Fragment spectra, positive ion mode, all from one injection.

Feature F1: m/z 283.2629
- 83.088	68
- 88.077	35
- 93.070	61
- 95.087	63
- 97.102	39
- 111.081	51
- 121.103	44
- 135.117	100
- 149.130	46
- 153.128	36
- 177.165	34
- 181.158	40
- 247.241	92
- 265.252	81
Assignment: Ion formula C18H35O2+; adduct and structure open. A better scan would help confirm this. tR 411 s.

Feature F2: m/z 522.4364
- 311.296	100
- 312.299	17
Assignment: Ion formula C28H60NO7+; adduct and structure open. Much of the strong signal is not assigned to this ion. tR 424 s.

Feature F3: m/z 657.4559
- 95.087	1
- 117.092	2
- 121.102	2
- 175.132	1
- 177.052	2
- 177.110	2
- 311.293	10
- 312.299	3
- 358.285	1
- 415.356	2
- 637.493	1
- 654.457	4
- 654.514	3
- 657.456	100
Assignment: Ion formula C34H66NaO10+; adduct and structure open. A better scan would help confirm this. tR 444 s.

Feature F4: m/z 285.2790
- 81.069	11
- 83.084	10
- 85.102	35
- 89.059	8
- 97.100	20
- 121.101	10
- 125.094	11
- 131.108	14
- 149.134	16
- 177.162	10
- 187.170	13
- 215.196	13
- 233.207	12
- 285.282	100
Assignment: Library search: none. No confident formula. By mass alone: 85.102 C6H13+. tR 446 s.

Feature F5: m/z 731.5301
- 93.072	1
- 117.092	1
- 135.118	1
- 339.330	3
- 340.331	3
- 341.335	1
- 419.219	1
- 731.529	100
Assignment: Best ion formula, uncertain: C38H76NaO11+. Another ion of the same compound would help confirm this. tR 451 s.

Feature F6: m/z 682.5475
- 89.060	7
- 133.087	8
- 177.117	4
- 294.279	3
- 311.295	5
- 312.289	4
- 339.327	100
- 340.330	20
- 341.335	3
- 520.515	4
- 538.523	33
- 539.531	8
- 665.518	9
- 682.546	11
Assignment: Likely formula C36H72O10 ([M+NH4]+, ion C36H76NO10+). tR 456 s.
Peak formulas, by exact mass: 311.295 = C20H39O2+; 339.327 = C22H43O2+; 682.546 = C36H76NO10+ precursor
Structure candidates for C36H72O10 [M+NH4]+, most likely first: CCCCCCCCCCCCCCCCCCCC(=O)OCCOCCOCCOCCOCCOCCOCCOCCO (in silico) 18%; CCCCCCCCC=CCCCCCCCCOCCOCCOCCOCCOCCOCCOCCOCCOCCO 5%; something else 77%

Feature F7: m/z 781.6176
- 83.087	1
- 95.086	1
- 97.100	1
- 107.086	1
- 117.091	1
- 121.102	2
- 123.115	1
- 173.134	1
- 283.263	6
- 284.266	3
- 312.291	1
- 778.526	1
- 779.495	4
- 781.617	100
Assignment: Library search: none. No confident formula. By mass alone: 95.086 C7H11+. tR 457 s.

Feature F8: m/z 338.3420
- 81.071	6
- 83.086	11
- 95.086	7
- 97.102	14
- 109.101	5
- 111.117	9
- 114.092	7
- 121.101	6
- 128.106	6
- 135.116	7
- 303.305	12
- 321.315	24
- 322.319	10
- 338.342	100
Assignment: A weak lead: FA 22:1 amide, C22H43NO, [M+H]+. tR 458 s.
Peak formulas, by exact mass: 81.071 = C6H9+; 83.086 = C6H11+; 95.086 = C7H11+; 97.102 = C7H13+; 109.101 = C8H13+; 111.117 = C8H15+; 114.092 = C6H12NO+; 121.101 = C9H13+; 135.116 = C10H15+; 303.305 = C22H39+ loss of H2O + NH3; 321.315 = C22H41O+ loss of NH3; 338.342 = C22H44NO+ precursor

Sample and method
Source: Homo sapiens
Mass spectrometer: maXis
Method: RP C18 LC-MS/MS positive, maXis qTOF
Material: feces (swab extract)
Extract: 90% ethanol
Dataset: AMG 500 antibiotics 09222016
